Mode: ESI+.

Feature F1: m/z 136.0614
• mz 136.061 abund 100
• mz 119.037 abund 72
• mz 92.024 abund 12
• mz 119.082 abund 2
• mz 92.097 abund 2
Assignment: The ion is C5H6N5+. Observed at 2541 s.

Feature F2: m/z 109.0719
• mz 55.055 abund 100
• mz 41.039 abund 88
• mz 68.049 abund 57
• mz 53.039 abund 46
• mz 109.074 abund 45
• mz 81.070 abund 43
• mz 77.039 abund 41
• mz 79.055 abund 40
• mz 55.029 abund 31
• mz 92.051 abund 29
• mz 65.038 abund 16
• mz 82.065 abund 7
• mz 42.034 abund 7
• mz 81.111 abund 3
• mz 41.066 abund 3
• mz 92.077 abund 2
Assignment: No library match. No confident formula. By mass alone: 42.034 C2H4N+, 41.039 C3H5+. Observed at 2564 s.

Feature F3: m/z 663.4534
• mz 607.390 abund 100 [C38H56O4P+ (loss of C4H8)]
• mz 663.451 abund 88 [precursor]
• mz 551.329 abund 63 [C34H48O4P+]
• mz 495.264 abund 22 [C30H40O4P+]
• mz 495.240 abund 21
• mz 303.025 abund 13
• mz 607.331 abund 9
• mz 631.243 abund 9
• mz 469.873 abund 8
• mz 251.042 abund 6
• mz 341.179 abund 4
• mz 551.245 abund 4
• mz 607.819 abund 4
• mz 607.493 abund 3
• mz 552.302 abund 3
• mz 551.434 abund 2
Assignment: Tentatively Tris(2,4-di-tert-butylphenyl)phosphate, CC(C)(C)c1ccc(OP(=O)(Oc2ccc(C(C)(C)C)cc2C(C)(C)C)Oc2ccc(C(C)(C)C)cc2C(C)(C)C)c(C(C)(C)C)c1 or a related isomer (C42H63O4P, [M+H]+). This scan alone may not settle the call. Observed at 2615 s.
Structure candidates for C42H63O4P [M+H]+, most likely first: 39% Tris(2,4-di-tert-butylphenyl)phosphate, CC(C)(C)c1ccc(OP(=O)(Oc2ccc(C(C)(C)C)cc2C(C)(C)C)Oc2ccc(C(C)(C)C)cc2C(C)(C)C)c(C(C)(C)C)c1 | 3% CC(C)(C)c1cc(OP(=O)(Oc2ccc(C(C)(C)C)cc2C(C)(C)C)Oc2ccc(C(C)(C)C)cc2C(C)(C)C)cc(C(C)(C)C)c1 | 58% not listed

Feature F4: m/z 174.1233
• mz 70.066 abund 100 [C4H8N+]
• mz 72.080 abund 13 [C4H10N+]
• mz 98.057 abund 10
• mz 114.057 abund 8
• mz 42.034 abund 8 [C2H4N+]
• mz 130.067 abund 7
• mz 59.061 abund 7 [C2H7N2+]
• mz 129.100 abund 4
• mz 72.936 abund 3
Assignment: Likely formula C7H15N3O2 ([M+H]+, ion C7H16N3O2+). Class: Carboxylic acids and derivatives. Observed at 2620 s.
Structure candidates for C7H15N3O2 [M+H]+, most likely first: 30% NIO, CC(=N)NCCCC(N)C(=O)O | 3% 5-amino-2-(2-aminoethylideneamino)pentanoic acid, NCC=NC(CCCN)C(=O)O | 67% not listed

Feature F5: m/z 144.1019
• mz 98.097 abund 100
• mz 95.050 abund 65
• mz 67.055 abund 38 [C5H7+ (loss of C2H7NO2)]
• mz 57.072 abund 34
• mz 43.030 abund 34
• mz 43.019 abund 33 [C2H3O+]
• mz 70.067 abund 25
• mz 57.034 abund 20 [C3H5O+ (loss of C4H9NO)]
• mz 58.028 abund 15
• mz 85.063 abund 14
• mz 99.093 abund 14
• mz 99.110 abund 3
Assignment: Tentative composition C7H14NO2+. Another ion of the same compound would help confirm this. Observed at 2706 s.

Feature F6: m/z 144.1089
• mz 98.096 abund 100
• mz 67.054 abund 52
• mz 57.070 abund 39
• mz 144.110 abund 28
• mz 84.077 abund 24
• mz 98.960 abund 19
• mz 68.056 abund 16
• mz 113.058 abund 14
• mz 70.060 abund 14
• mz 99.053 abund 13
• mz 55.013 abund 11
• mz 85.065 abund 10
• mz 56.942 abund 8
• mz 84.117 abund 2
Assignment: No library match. No confident formula. Observed at 2713 s.

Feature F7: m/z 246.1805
• mz 100.076 abund 100 [C5H10NO+]
• mz 187.108 abund 43 [C8H15N2O3+ (loss of C3H9N)]
• mz 117.102 abund 29 [C5H13N2O+]
• mz 128.069 abund 22
• mz 246.179 abund 17 [precursor]
• mz 100.114 abund 5
• mz 187.149 abund 4
• mz 187.168 abund 3
Assignment: Tentative composition C11H24N3O3+. Observed at 2742 s.

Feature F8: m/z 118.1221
• mz 59.074 abund 100
• mz 58.065 abund 68 [C3H8N+ (loss of C3H8O)]
• mz 72.081 abund 12 [C4H10N+ (loss of C2H6O)]
• mz 45.034 abund 11 [C2H5O+ (loss of C4H11N)]
• mz 44.050 abund 7 [C2H6N+ (loss of C4H10O)]
• mz 74.097 abund 4
• mz 86.097 abund 3
• mz 100.113 abund 3
• mz 46.067 abund 3
• mz 83.928 abund 2
Assignment: [M+H]+ of C6H15NO, probably N,N-Diethylethanolamine, CCN(CC)CCO. Class: Organonitrogen compounds. Observed at 2974 s.
Structure candidates for C6H15NO [M+H]+, most likely first: 80% N,N-Diethylethanolamine, CCN(CC)CCO | 20% not listed

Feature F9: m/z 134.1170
• mz 86.096 abund 100 [C5H12N+ (loss of CH4O2)]
• mz 64.927 abund 30
• mz 57.034 abund 27 [C3H5O+ (loss of C3H11NO)]
• mz 92.049 abund 20
• mz 106.065 abund 17
• mz 72.080 abund 5 [C4H10N+ (loss of C2H6O2)]
• mz 45.034 abund 4 [C2H5O+ (loss of C4H11NO)]
Assignment: Likely formula C6H15NO2 ([M+H]+, ion C6H16NO2+). Observed at 2987 s.

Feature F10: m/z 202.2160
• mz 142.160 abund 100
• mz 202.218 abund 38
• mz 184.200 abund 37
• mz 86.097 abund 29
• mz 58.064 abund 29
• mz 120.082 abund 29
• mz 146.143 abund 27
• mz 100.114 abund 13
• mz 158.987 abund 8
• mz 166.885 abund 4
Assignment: Likely formula C12H27NO ([M+H]+, ion C12H28NO+). Observed at 3006 s.

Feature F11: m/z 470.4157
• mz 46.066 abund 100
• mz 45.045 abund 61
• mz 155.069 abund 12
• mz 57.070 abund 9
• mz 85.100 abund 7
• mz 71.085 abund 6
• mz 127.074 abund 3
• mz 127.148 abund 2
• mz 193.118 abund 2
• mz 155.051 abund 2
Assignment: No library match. No confident formula. By mass alone: 85.100 C6H13+, 71.085 C5H11+, 57.070 C4H9+, 46.066 C2H8N+. Observed at 3282 s.

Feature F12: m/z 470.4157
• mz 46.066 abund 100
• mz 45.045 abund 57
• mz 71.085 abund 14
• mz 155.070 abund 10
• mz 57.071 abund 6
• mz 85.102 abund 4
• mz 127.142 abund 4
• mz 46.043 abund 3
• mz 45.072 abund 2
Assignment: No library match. No confident formula. By mass alone: 71.085 C5H11+, 57.071 C4H9+, 46.066 C2H8N+. Observed at 3313 s.

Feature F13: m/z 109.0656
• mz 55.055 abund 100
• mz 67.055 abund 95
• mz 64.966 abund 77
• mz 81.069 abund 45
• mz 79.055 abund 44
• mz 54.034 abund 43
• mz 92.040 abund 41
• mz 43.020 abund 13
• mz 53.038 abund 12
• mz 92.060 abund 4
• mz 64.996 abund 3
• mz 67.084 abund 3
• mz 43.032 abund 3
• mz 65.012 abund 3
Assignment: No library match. No confident formula. Neutral losses: NH3 to 92.040, CH2O to 79.055, C2H2O to 67.055. By mass alone: 79.055 C6H7+, 67.055 C5H7+, 55.055 C4H7+, 54.034 C3H4N+, 53.038 C4H5+. Observed at 3531 s.

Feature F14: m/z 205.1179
• mz 72.081 abund 100 [C4H10N+]
• mz 86.068 abund 15
• mz 132.063 abund 15
• mz 188.110 abund 14
• mz 93.071 abund 3
Assignment: Likely formula C8H16N2O4 ([M+H]+, ion C8H17N2O4+). Observed at 3573 s.

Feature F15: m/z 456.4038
• mz 155.070 abund 100 [C8H11O3+]
• mz 127.150 abund 33
• mz 85.100 abund 29 [C6H13+]
• mz 71.084 abund 11
• mz 100.110 abund 10
• mz 60.922 abund 5
• mz 46.064 abund 5
• mz 410.926 abund 3
• mz 85.122 abund 3
• mz 373.246 abund 2
Assignment: Likely formula C27H50O4 ([M+NH4]+, ion C27H54NO4+). Class: Fatty Acyls. Observed at 3622 s.
Structure candidates for C27H50O4 [M+NH4]+, most likely first: 14% CC(C)CCCCCCCOC(=O)C1CCCCC1C(=O)OCCCCCCC(C)C (in silico) | 9% CCCCOC(=O)C1CCCCC1C(=O)OCCCCCCCCCCCCC(C)C | 3% CCC(C)C(CCCCCCCCCCCC(C)C)OC(=O)C1CCCCC1C(=O)O | 74% not listed

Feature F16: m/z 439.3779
• mz 155.070 abund 100 [C8H11O3+]
• mz 85.101 abund 55 [C6H13+]
• mz 71.087 abund 44
• mz 127.076 abund 16 [C7H11O2+]
• mz 57.071 abund 15 [C4H9+]
• mz 43.056 abund 6
• mz 239.239 abund 6 [C16H31O+]
• mz 109.062 abund 5
• mz 155.132 abund 2
• mz 81.069 abund 2
• mz 358.778 abund 2
Assignment: Tentatively CC(C)CCCCCCCCOC(=O)C1CCCCC1C(=O)OCCCCCC(C)C or a related isomer (C27H50O4, [M+H]+). Class: Fatty Acyls. Observed at 3630 s.
Structure candidates for C27H50O4 [M+H]+, most likely first: 10% CC(C)CCCCCCCOC(=O)C1CCCCC1C(=O)OCCCCCCC(C)C (in silico) | 8% CC(C)CCCCCCCCOC(=O)C1CCCCC1C(=O)OCCCCCC(C)C | 7% CC(C)CCCCCCCCCOC(=O)C1CCCCC1C(=O)OCCCCC(C)C | 5% CC(C)CCCCCCCCCCOC(=O)C1CCCCC1C(=O)OCCCC(C)C | 3% CCCCCCCOC(=O)C1CCCCC1C(=O)OCCCCCCCCCC(C)C | 67% not listed

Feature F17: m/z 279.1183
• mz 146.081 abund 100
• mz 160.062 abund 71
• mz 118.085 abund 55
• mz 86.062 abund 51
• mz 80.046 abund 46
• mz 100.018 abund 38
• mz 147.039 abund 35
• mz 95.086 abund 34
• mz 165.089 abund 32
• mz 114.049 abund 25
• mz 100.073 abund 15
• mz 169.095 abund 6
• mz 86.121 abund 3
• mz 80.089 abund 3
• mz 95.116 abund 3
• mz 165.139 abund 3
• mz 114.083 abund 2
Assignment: The ion is C10H19N2O7+. This scan alone may not settle the call. Observed at 3639 s.

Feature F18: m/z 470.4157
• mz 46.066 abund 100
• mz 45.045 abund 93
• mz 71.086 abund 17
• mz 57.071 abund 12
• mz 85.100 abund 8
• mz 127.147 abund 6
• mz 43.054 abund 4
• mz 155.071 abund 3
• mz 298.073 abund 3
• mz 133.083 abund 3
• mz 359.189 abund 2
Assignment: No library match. No confident formula. By mass alone: 85.100 C6H13+, 71.086 C5H11+, 57.071 C4H9+, 46.066 C2H8N+. Observed at 3657 s.

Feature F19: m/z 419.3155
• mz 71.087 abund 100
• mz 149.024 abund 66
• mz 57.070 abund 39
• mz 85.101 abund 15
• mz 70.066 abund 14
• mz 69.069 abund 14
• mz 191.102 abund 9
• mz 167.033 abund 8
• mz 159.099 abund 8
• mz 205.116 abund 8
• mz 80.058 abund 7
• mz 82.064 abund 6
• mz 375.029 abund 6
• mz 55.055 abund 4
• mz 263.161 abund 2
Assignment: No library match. No confident formula. By mass alone: 85.101 C6H13+, 82.064 C5H8N+, 71.087 C5H11+, 57.070 C4H9+. Observed at 3729 s.

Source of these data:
Species: Homo sapiens
Mass spectrometer: 6545 Q-TOF LC/MS
Run details: gradient duration: 120 min; dose: 10 uL injection
Study: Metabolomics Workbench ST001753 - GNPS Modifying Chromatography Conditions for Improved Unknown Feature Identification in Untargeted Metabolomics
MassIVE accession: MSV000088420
